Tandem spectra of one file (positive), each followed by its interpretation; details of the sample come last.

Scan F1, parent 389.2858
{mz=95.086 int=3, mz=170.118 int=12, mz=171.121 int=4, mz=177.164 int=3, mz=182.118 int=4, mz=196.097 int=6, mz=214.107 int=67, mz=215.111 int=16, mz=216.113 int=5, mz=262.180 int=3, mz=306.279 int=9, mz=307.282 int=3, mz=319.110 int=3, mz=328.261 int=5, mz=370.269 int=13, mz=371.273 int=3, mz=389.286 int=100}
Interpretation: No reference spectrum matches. No confident formula. By mass alone: 170.118 C9H16NO2+. RT 468 s.

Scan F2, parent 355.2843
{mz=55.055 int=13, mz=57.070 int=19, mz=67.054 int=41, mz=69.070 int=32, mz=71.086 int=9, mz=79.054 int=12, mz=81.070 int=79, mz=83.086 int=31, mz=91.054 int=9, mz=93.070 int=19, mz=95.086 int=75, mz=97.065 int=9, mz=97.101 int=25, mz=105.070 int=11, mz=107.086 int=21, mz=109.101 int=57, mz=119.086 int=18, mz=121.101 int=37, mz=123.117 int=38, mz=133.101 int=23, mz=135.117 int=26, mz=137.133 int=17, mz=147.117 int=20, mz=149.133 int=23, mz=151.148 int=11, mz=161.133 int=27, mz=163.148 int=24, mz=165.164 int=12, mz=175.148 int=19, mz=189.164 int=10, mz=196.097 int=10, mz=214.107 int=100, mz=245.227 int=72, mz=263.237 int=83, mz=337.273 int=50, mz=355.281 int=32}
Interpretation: Composition C21H39O4+; not identified further. (p = 1.00). RT 462 s.
Assigned peaks: 55.055: C4H7+ | 57.070: C4H9+ | 67.054: C5H7+ | 69.070: C5H9+ | 71.086: C5H11+ | 79.054: C6H7+ | 81.070: C6H9+ | 83.086: C6H11+ | 91.054: C7H7+ | 93.070: C7H9+ | 95.086: C7H11+ | 97.065: C6H9O+ | 97.101: C7H13+ | 105.070: C8H9+ | 107.086: C8H11+ | 109.101: C8H13+ | 119.086: C9H11+ | 121.101: C9H13+ | 123.117: C9H15+ | 133.101: C10H13+ | 135.117: C10H15+ | 137.133: C10H17+ | 147.117: C11H15+ | 149.133: C11H17+ | 151.148: C11H19+ | 161.133: C12H17+ | 163.148: C12H19+ | 165.164: C12H21+ | 175.148: C13H19+ | 189.164: C14H21+ | 245.227: C18H29+ | 263.237: C18H31O+ | 337.273: C21H37O3+ | 355.281: precursor

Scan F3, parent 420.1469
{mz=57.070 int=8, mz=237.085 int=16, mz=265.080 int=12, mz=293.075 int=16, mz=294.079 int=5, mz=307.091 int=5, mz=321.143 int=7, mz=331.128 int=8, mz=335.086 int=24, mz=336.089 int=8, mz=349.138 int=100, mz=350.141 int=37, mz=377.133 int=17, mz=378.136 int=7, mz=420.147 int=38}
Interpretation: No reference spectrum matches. No confident formula. By mass alone: 57.070 C4H9+. RT 462 s.

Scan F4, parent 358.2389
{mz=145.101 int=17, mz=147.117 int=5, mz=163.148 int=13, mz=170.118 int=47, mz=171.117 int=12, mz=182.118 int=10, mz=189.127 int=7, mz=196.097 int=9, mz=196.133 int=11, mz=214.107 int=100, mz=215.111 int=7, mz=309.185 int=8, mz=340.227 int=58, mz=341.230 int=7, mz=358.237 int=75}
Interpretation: Composition C22H32NO3+; not identified further. Possibly formed in the source. (p = 0.92). RT 468 s.
Assigned peaks: 145.101: C11H13+ | 147.117: C11H15+ | 163.148: C12H19+ | 170.118: C9H16NO2+ | 171.117: C13H15+ | 182.118: C10H16NO2+ | 189.127: C13H17O+ | 196.097: C10H14NO3+ | 196.133: C11H18NO2+ | 309.185: C21H25O2+ | 340.227: C22H30NO2+ | 358.237: precursor

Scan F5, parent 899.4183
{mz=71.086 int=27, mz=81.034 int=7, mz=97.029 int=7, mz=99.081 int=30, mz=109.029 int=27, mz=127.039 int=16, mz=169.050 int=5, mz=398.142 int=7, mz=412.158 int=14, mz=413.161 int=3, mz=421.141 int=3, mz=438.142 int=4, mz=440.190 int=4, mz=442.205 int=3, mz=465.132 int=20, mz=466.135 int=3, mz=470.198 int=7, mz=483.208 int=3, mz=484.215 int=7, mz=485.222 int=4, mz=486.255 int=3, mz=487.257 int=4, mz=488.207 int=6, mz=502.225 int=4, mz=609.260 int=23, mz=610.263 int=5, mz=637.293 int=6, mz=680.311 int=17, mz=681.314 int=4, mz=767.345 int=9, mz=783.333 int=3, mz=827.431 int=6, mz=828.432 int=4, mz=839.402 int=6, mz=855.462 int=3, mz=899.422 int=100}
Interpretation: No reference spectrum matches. No confident formula. By mass alone: 169.050 C8H9O4+, 127.039 C6H7O3+, 109.029 C6H5O2+, 99.081 C6H11O+, 97.029 C5H5O2+, 81.034 C5H5O+, 71.086 C5H11+. RT 466 s.

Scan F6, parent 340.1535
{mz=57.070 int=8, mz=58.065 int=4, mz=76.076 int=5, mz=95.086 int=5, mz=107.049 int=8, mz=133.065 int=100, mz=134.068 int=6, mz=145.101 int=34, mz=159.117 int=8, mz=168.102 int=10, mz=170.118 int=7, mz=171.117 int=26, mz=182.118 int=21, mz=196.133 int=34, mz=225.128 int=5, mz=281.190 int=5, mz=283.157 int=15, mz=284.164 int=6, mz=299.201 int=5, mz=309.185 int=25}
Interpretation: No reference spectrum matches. Tentative formulas, best first: C20H22NO4+ (84% of fragment height). By mass alone: 171.117 C13H15+, 170.118 C9H16NO2+, 159.117 C12H15+, 145.101 C11H13+, 107.049 C7H7O+, 57.070 C4H9+. RT 468 s.

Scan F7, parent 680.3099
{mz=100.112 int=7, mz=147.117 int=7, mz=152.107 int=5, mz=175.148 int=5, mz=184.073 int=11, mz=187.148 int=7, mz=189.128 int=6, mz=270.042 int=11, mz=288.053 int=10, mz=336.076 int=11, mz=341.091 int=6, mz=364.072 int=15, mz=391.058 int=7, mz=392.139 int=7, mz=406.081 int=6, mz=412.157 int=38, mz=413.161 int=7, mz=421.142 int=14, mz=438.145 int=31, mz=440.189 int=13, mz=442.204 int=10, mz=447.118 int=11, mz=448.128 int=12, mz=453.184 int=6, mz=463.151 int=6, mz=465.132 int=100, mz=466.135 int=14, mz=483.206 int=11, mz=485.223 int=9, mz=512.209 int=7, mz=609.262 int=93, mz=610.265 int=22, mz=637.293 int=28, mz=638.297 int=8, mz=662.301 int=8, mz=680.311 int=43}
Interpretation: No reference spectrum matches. No confident formula. By mass alone: 152.107 C9H14NO+, 147.117 C11H15+, 100.112 C6H14N+. RT 462 s.

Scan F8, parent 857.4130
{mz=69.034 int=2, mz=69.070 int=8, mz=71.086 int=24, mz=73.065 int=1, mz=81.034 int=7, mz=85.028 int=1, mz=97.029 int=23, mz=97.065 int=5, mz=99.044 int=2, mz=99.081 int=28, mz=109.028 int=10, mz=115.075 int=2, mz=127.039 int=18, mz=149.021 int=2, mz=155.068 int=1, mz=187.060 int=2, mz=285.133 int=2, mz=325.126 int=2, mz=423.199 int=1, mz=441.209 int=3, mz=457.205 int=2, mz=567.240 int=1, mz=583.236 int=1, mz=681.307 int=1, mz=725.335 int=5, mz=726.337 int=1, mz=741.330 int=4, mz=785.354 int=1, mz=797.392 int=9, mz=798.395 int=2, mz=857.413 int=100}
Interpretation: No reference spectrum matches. No confident formula. Losses from the precursor: C2H4O2 to 797.392. By mass alone: 127.039 C6H7O3+, 115.075 C6H11O2+, 109.028 C6H5O2+, 99.081 C6H11O+, 99.044 C5H7O2+, 97.065 C6H9O+, 97.029 C5H5O2+, 81.034 C5H5O+, 71.086 C5H11+, 69.070 C5H9+, 69.034 C4H5O+. RT 464 s.

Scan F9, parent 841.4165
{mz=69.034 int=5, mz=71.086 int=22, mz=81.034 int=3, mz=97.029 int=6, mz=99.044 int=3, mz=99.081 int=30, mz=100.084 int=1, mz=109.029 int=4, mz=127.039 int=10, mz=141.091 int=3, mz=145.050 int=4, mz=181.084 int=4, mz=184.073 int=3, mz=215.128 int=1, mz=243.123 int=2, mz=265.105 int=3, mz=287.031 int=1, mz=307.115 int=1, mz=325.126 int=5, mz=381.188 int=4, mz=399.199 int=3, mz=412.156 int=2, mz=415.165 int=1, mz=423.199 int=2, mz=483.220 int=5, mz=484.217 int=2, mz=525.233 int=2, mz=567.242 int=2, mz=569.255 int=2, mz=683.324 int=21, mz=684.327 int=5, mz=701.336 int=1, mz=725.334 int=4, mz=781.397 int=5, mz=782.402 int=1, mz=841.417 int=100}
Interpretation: Ion formula probably C40H66NaO17+. (p = 0.59). RT 469 s.
Assigned peaks: 69.034: C4H5O+ | 71.086: C5H11+ | 81.034: C5H5O+ | 97.029: C5H5O2+ | 99.044: C5H7O2+ | 99.081: C6H11O+ | 109.029: C6H5O2+ | 127.039: C6H7O3+ | 141.091: C8H13O2+ | 145.050: C6H9O4+ | 181.084: C8H14NaO3+ | 215.128: C11H19O4+ | 243.123: C12H19O5+ | 265.105: C12H18NaO5+ | 307.115: C14H20NaO6+ | 325.126: C14H22NaO7+ | 381.188: C18H30NaO7+ | 399.199: C18H32NaO8+ | 423.199: C20H32NaO8+ | 483.220: C22H36NaO10+ | 567.242: C26H40NaO12+ | 569.255: C26H42NaO12+ | 683.324: C32H52NaO14+ | 725.334: C34H54NaO15+ | 781.397: C38H62NaO15+ | 841.417: precursor

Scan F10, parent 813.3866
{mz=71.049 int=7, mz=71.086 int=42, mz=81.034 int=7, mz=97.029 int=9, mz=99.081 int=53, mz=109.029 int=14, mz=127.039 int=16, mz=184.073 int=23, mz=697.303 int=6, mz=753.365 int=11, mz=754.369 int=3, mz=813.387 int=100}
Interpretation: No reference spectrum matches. No confident formula. Losses from the precursor: C2H4O2 to 753.365. By mass alone: 127.039 C6H7O3+, 109.029 C6H5O2+, 99.081 C6H11O+, 97.029 C5H5O2+, 81.034 C5H5O+, 71.086 C5H11+, 71.049 C4H7O+. RT 466 s.

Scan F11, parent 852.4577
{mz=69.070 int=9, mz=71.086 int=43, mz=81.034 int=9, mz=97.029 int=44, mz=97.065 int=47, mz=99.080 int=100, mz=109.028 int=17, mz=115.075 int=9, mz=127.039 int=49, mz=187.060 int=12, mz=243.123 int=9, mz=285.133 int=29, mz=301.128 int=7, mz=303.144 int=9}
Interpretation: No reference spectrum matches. No confident formula. By mass alone: 127.039 C6H7O3+, 115.075 C6H11O2+, 109.028 C6H5O2+, 99.080 C6H11O+, 97.065 C6H9O+, 97.029 C5H5O2+, 81.034 C5H5O+, 71.086 C5H11+, 69.070 C5H9+. RT 464 s.

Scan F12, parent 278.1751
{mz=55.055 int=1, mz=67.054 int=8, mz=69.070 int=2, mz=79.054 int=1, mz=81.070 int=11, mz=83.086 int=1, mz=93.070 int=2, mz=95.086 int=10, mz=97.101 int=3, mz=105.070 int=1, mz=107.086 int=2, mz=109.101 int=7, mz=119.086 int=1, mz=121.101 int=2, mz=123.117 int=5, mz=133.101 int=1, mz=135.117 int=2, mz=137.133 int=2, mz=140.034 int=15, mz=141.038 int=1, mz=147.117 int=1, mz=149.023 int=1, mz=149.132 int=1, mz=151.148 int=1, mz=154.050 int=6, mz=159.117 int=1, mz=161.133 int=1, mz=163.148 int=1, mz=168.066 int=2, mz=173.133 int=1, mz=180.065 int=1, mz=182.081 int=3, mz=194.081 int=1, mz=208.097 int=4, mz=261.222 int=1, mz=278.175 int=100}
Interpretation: Likely formula C16H23NO3 ([M+H]+, ion C16H24NO3+). (p = 0.89). RT 465 s.
Assigned peaks: 55.055: C4H7+ | 67.054: C5H7+ | 69.070: C5H9+ | 79.054: C6H7+ | 81.070: C6H9+ | 83.086: C6H11+ | 93.070: C7H9+ | 95.086: C7H11+ | 97.101: C7H13+ | 105.070: C8H9+ | 107.086: C8H11+ | 109.101: C8H13+ | 119.086: C9H11+ | 121.101: C9H13+ | 123.117: C9H15+ | 133.101: C10H13+ | 135.117: C10H15+ | 137.133: C10H17+ | 140.034: C6H6NO3+ | 147.117: C11H15+ | 149.023: C8H5O3+ | 149.132: C11H17+ | 151.148: C11H19+ | 154.050: C7H8NO3+ | 159.117: C12H15+ | 161.133: C12H17+ | 163.148: C12H19+ | 168.066: C8H10NO3+ | 173.133: C13H17+ | 180.065: C9H10NO3+ | 182.081: C9H12NO3+ | 194.081: C10H12NO3+ | 208.097: C11H14NO3+ | 278.175: precursor
Structure candidates for C16H23NO3 [M+H]+, most likely first: Cordypyridone B, C=CC1(C)CC(C)CC(C)C1c1c(O)ccn(O)c1=O (33%) | CC1CC(C)C2c3c(ccn(O)c3=O)OC(C)C2(C)C1 (16%) | C=CCC1CC(C)CC(C)C1c1c(O)ccn(O)c1=O (12%) | Hypocrellutin A, CC1CC(C)C2c3c(ccn(O)c3=O)OC(C)(C1)C2C (10%) | not listed (29%)

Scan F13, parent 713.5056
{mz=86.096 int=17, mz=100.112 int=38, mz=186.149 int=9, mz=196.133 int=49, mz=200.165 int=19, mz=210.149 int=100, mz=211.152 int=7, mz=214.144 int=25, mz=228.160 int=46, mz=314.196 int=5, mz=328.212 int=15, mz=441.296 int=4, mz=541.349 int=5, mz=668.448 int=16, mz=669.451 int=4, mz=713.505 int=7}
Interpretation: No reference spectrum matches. Tentative formulas, best first: C37H69N4O9+ (89% of fragment height). If C37H69N4O9+: fragment formulas: 668.448 C35H62N3O9+, 541.349 C28H49N2O8+, 441.296 C23H41N2O6+, 328.212 C17H30NO5+, 314.196 C16H28NO5+, 228.160 C12H22NO3+, 214.144 C11H20NO3+, 210.149 C12H20NO2+, 200.165 C11H22NO2+, 196.133 C11H18NO2+, 186.149 C10H20NO2+, 100.112 C6H14N+, 86.096 C5H12N+. Losses from the precursor: C2H7N to 668.448. RT 465 s.

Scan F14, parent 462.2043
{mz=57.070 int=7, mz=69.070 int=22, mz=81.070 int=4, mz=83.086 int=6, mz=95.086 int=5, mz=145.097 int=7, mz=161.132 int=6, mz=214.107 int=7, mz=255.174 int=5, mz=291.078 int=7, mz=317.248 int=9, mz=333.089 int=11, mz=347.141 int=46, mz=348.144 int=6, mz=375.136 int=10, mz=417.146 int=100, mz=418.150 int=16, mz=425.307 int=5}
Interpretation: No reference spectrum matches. Tentative formulas, best first: C24H33NO6P+ (86% of fragment height). Losses from the precursor: C2H7N to 417.146. By mass alone: 161.132 C12H17+, 145.097 C6H13N2O2+, 83.086 C6H11+, 69.070 C5H9+, 57.070 C4H9+. RT 462 s.

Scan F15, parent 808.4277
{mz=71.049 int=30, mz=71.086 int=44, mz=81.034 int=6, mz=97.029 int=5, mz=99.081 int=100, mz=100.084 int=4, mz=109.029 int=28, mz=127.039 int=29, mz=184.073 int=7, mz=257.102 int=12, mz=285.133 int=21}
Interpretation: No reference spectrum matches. No confident formula. By mass alone: 127.039 C6H7O3+, 109.029 C6H5O2+, 99.081 C6H11O+, 81.034 C5H5O+, 71.086 C5H11+, 71.049 C4H7O+. RT 469 s.

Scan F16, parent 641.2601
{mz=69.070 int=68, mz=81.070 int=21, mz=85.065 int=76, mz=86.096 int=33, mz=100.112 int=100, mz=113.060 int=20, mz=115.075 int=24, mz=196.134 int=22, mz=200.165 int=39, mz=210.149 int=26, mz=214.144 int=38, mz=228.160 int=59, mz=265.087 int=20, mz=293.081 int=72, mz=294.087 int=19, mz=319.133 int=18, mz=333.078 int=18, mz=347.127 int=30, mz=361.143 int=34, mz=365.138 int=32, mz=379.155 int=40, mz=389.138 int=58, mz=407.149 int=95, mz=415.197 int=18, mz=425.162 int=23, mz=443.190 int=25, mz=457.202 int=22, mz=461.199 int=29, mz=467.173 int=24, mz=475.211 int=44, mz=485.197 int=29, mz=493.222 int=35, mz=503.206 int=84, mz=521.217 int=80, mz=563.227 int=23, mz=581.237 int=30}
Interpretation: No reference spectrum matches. Tentative formulas, best first: C35H37N4O8+ (96% of fragment height). By mass alone: 115.075 C6H11O2+, 113.060 C6H9O2+, 100.112 C6H14N+, 86.096 C5H12N+, 85.065 C5H9O+, 81.070 C6H9+, 69.070 C5H9+. RT 463 s.

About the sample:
Acquired on: Q Exactive
Sample: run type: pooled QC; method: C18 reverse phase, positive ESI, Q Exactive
Data set: Chemical and Genetic Fungal Diversity
